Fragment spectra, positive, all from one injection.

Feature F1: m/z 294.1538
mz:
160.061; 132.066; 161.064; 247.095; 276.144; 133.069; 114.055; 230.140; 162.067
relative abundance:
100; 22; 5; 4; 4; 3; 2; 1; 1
Likely formula C12H23NO7 ([M+H]+, ion C12H24NO7+). Class: Carboxylic acids and derivatives. Eluted at 0.4 min.
Peaks:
132.066 C5H10NO3+ (loss of C7H14O4)
160.061 C6H10NO4+ (loss of C6H14O3)

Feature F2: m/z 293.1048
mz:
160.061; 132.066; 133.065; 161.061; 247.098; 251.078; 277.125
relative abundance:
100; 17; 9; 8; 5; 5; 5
Formula candidates: C15H18ClN2O2+, score 0.82. If right, neutral C15H17ClN2O2, [M+H]+. Under C15H18ClN2O2+: main product ions: 247.098 C14H16ClN2+, 133.065 C9H9O+. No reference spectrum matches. Eluted at 1.0 min.

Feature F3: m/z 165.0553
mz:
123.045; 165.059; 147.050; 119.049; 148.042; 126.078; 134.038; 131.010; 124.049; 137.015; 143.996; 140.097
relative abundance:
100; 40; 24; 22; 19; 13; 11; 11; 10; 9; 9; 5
Tentative composition C9H9O3+. Eluted at 0.4 min.

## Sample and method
Organism or sample type: Homo sapiens
Instrument: maXis
Title: DrugMetabolism
MassIVE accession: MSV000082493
